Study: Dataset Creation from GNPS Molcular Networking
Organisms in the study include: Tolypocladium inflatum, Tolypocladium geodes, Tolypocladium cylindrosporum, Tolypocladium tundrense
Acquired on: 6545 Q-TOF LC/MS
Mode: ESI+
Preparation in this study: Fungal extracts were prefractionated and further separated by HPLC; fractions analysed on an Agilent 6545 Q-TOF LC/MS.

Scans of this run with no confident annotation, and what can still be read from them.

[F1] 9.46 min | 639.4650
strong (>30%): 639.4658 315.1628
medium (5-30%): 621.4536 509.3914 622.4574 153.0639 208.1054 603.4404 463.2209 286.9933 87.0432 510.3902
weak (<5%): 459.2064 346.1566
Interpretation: Precursor loses H2O to 621.4536. Fragments with one fitting formula: 87.0432 C4H7O2+. No confident formula. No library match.

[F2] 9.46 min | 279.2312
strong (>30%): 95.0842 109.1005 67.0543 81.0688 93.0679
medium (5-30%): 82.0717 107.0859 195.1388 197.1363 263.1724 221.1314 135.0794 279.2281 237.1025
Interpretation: Fragments with one fitting formula: 109.1005 C8H13+, 107.0859 C8H11+, 67.0543 C5H7+. No confident formula. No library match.

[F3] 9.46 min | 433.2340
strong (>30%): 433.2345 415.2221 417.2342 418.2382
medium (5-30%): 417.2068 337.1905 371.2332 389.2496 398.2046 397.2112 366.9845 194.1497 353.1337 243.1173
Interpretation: Precursor loses H2O to 415.2221, 2 H2O to 397.2112. No confident formula. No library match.

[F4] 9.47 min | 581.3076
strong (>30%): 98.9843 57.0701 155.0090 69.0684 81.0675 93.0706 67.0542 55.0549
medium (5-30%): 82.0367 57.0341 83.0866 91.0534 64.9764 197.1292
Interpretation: Fragments with one fitting formula: 93.0706 C7H9+, 91.0534 C7H7+, 67.0542 C5H7+, 57.0701 C4H9+, 57.0341 C3H5O+, 55.0549 C4H7+. No confident formula. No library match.

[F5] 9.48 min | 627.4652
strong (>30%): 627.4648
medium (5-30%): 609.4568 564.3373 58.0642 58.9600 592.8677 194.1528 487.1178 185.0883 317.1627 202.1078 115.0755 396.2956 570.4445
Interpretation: Precursor loses H2O to 609.4568. Fragments with one fitting formula: 115.0755 C6H11O2+, 58.0642 C3H8N+. No confident formula. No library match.

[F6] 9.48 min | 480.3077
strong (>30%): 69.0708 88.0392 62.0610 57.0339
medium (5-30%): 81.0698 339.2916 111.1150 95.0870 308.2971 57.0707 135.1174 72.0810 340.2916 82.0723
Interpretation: Likely the lipid LPE 18:1 (C23H46NO7P, [M+H]+). (p = 0.75).
Assigned peaks: m/z 57.0339 C3H5O+; m/z 57.0707 C4H9+; m/z 69.0708 C5H9+; m/z 72.0810 C4H10N+; m/z 81.0698 C6H9+; m/z 88.0392 C3H6NO2+; m/z 135.1174 C10H15+

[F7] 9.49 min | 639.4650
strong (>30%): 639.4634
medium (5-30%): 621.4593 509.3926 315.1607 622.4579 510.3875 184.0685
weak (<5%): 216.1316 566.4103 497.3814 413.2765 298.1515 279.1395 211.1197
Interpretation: No confident formula. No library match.

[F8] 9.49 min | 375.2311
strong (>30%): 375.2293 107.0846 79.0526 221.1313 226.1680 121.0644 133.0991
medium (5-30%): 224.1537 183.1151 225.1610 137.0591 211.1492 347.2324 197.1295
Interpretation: Tentative composition C26H31O2+. Another ion of the same compound would help confirm this.

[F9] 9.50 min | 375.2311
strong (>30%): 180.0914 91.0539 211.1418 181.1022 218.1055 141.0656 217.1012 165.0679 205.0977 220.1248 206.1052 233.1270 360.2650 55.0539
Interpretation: Tentative composition C26H31O2+. Another ion of the same compound would help confirm this. Some main peaks are unassigned, so the spectrum may be mixed.

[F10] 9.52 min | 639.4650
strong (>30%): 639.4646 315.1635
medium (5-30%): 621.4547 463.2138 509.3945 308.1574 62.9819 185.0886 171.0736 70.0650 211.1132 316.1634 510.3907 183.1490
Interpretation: Precursor loses H2O to 621.4547. Fragments with one fitting formula: 70.0650 C4H8N+. Often a marker: 70.0650 (proline immonium); isomers are possible. No confident formula. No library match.

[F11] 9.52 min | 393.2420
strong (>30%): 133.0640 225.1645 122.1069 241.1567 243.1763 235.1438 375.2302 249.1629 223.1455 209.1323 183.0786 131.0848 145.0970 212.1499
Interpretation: Tentative composition C26H33O3+.

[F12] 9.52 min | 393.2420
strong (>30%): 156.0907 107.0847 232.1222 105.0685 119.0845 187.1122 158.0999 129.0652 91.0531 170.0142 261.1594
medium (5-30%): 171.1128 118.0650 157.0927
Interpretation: Tentative composition C26H33O3+. Some main peaks are unassigned, so the spectrum may be mixed.

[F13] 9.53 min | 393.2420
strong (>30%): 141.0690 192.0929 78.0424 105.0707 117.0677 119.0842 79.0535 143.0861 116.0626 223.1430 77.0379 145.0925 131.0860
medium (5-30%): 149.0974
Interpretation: Tentative composition C26H33O3+.

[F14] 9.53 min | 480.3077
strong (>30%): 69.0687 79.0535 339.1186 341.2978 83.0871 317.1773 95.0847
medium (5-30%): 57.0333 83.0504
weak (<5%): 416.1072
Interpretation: Tentative composition C23H47NO7P+.

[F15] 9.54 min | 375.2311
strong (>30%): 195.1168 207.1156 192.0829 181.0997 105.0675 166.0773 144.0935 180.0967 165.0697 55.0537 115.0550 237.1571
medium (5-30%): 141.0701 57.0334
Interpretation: Tentative composition C26H31O2+. (p = 0.60).
Assigned peaks: m/z 55.0537 C4H7+; m/z 57.0334 C3H5O+; m/z 115.0550 C9H7+; m/z 141.0701 C11H9+; m/z 144.0935 C11H12+•; m/z 165.0697 C13H9+; m/z 166.0773 C13H10+•; m/z 195.1168 C15H15+; m/z 207.1156 C16H15+
